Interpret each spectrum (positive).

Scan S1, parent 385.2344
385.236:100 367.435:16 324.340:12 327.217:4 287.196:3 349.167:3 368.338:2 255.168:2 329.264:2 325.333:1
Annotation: Ion formula probably C22H34NaO4+. A better scan would help confirm this. tR 1609 s.

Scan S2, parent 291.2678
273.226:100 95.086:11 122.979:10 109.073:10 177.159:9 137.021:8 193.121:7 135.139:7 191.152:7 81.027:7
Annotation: Ion formula probably C20H35O+. Much of the strong signal is not assigned to this ion. tR 1614 s.

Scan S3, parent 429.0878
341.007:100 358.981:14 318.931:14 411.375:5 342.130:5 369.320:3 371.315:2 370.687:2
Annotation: Likely siloxane background ion. A better scan would help confirm this. (p = 0.93). tR 1621 s.

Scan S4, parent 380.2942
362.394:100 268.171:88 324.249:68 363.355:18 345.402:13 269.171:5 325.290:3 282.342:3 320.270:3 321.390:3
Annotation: Ion formula probably C26H38NO+. A better scan would help confirm this. tR 1626 s.

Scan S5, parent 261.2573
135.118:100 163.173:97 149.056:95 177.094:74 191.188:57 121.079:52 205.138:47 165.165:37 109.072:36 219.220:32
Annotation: Ion formula probably C19H33+. Much of the strong signal is not assigned to this ion. tR 1628 s.

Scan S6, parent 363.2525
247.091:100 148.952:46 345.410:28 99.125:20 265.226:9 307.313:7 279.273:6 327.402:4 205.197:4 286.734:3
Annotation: Ion formula probably C22H35O4+. Much of the strong signal is not assigned to this ion. tR 1637 s.

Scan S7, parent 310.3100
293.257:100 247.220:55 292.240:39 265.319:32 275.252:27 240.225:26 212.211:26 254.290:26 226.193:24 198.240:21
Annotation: Ion formula probably C20H40NO+. tR 1641 s.

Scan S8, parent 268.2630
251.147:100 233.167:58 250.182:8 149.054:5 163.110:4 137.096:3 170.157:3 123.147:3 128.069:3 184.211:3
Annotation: The ion is C17H34NO+. A better scan would help confirm this. Much of the strong signal is not assigned to this ion. tR 1646 s.

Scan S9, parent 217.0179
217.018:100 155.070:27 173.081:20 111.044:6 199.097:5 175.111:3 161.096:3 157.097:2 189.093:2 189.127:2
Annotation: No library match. Formula: undetermined. By mass alone: 111.044 C6H7O2+. tR 1646 s.

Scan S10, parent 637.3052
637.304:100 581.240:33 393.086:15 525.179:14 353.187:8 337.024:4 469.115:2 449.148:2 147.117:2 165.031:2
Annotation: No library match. Formula candidates: C33H51O8P2+ 0.12. By mass alone: 147.117 C11H15+. tR 1650 s.

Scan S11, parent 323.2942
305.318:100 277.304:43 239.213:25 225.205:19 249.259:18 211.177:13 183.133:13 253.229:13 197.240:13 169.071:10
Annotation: The ion is C21H39O2+. A better scan would help confirm this. Much of the strong signal is not assigned to this ion. tR 1655 s.

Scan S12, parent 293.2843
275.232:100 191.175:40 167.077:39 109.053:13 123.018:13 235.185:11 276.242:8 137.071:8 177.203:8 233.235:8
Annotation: The ion is C20H37O+. A better scan would help confirm this. Much of the strong signal is not assigned to this ion. tR 1656 s.

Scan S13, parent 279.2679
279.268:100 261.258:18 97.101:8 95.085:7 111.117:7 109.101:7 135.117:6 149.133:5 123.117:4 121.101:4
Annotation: A weak lead: FA 19:1, C19H36O2, [M+H-H2O]+. (p = 0.52). tR 1659 s.
Assigned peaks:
  m/z 279.268 C19H35O+ precursor
  m/z 261.258 C19H33+ loss of H2O
  m/z 149.133 C11H17+
  m/z 135.117 C10H15+
  m/z 123.117 C9H15+
  m/z 121.101 C9H13+
  m/z 111.117 C8H15+
  m/z 109.101 C8H13+
  m/z 97.101 C7H13+
  m/z 95.085 C7H11+

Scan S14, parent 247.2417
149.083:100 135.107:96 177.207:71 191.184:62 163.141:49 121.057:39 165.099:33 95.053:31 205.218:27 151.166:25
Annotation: The ion is C18H31+. A better scan would help confirm this. Much of the strong signal is not assigned to this ion. tR 1662 s.

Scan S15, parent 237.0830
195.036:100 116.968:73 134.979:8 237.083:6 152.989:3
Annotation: Reads as calcium adduct ion (CaC8H21O3S+). (p = 0.93). tR 1670 s.

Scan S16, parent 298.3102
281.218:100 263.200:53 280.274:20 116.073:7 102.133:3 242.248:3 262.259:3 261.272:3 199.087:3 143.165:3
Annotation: Ion formula probably C19H40NO+. tR 1681 s.

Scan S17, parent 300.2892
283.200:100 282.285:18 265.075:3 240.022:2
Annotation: The ion is C18H38NO2+. Much of the strong signal is not assigned to this ion. tR 1682 s.

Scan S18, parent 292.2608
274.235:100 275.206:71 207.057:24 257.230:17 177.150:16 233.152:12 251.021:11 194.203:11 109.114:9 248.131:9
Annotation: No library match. Formula: undetermined. tR 1685 s.

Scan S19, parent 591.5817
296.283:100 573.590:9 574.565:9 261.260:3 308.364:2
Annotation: Ion formula probably C38H75N2O2+. tR 1692 s.

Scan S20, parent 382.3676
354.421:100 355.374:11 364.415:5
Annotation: Ion formula probably C24H48NO2+. A better scan would help confirm this. Much of the strong signal is not assigned to this ion. tR 1703 s.

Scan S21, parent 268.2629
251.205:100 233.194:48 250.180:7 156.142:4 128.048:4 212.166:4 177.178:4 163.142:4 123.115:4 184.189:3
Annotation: The ion is C17H34NO+. A better scan would help confirm this. Much of the strong signal is not assigned to this ion. tR 1709 s.

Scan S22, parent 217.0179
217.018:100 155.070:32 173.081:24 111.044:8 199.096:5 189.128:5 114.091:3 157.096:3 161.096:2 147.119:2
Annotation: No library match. Formula: undetermined. By mass alone: 111.044 C6H7O2+. tR 1709 s.

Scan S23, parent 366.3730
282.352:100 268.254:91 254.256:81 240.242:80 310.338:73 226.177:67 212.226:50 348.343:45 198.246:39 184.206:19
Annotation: Ion formula probably C24H48NO+. A better scan would help confirm this. Much of the strong signal is not assigned to this ion. tR 1713 s.

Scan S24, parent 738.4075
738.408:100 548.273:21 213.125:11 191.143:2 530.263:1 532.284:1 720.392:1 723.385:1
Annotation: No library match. Formula candidates: C42H57N3NaO7+ 0.16. tR 1715 s.

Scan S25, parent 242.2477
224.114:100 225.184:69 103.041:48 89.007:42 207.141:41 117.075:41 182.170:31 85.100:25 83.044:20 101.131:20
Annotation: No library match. Formula: undetermined. tR 1719 s.

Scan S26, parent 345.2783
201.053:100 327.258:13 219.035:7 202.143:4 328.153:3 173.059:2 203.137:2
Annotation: The ion is C23H37O2+. A better scan would help confirm this. Much of the strong signal is not assigned to this ion. tR 1720 s.

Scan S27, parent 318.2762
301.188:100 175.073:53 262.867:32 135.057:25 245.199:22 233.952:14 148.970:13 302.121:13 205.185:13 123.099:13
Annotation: The ion is C19H37NNaO+. This ion alone may not settle the call. Much of the strong signal is not assigned to this ion. tR 1729 s.

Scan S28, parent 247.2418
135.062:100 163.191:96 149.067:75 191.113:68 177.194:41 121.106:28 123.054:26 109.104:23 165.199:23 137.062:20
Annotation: The ion is C18H31+. A better scan would help confirm this. Much of the strong signal is not assigned to this ion. tR 1730 s.

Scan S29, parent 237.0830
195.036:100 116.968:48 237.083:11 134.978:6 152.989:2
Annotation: Reads as calcium adduct ion (CaC8H21O3S+). (p = 0.93). tR 1734 s.

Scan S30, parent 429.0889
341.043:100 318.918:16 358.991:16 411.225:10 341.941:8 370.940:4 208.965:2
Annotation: Likely siloxane background ion. A better scan would help confirm this. (p = 0.93). tR 1738 s.

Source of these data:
Sample origin: Homo sapiens
Instrument: LTQ Orbitrap Velos
Study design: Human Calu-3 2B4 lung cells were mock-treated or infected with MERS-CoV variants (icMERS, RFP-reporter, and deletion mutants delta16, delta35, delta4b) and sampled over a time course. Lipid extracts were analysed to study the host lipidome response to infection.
Treatment: MERS-CoV delta35 mutant infection
Material: Calu-3 2B4 cells
Time: 18 hours
Method: lipidomics, positive mode
Data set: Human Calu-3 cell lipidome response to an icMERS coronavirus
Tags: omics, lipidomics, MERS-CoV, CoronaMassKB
